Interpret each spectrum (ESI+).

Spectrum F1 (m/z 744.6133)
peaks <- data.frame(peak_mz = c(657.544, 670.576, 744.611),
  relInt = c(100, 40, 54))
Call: Tentative formulas, best first: C46H82NO6+ (63% of fragment height). Eluted at 11.1 min.

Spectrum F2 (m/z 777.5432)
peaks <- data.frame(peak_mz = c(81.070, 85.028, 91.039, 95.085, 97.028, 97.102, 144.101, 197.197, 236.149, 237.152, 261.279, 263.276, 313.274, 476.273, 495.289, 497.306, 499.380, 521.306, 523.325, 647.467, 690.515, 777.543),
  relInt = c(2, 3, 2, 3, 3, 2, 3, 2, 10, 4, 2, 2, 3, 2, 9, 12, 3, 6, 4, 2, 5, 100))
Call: Tentative composition C45H78O8P+. Another ion of the same compound would help confirm this. Eluted at 11.1 min.

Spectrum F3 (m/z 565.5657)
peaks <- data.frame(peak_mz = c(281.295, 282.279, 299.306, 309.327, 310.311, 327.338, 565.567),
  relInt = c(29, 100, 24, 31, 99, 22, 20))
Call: Likely N-[2-(hexadecanoylamino)ethyl]octadecanamide, CCCCCCCCCCCCCCCCCC(=O)NCCNC(=O)CCCCCCCCCCCCCCC or a close isomer (C36H72N2O2, [M+H]+). Likely class: Fatty Acyls. Eluted at 11.2 min.
Chance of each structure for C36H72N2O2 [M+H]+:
- 0.73 N-[2-(hexadecanoylamino)ethyl]octadecanamide, CCCCCCCCCCCCCCCCCC(=O)NCCNC(=O)CCCCCCCCCCCCCCC
- 0.27 not listed
Peaks:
- 281.295 C18H37N2+
- 282.279 C18H36NO+
- 299.306 C18H39N2O+
- 309.327 C20H41N2+
- 310.311 C20H40NO+
- 327.338 C20H43N2O+
- 565.567 C36H73N2O2+ precursor

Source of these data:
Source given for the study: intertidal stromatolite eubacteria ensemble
Mass spectrometer: Q Exactive
Preparation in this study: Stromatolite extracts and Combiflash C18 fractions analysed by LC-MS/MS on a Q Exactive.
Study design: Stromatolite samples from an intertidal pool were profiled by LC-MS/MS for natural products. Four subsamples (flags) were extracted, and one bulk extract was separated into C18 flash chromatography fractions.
This injection: setting: intertidal pool
Project: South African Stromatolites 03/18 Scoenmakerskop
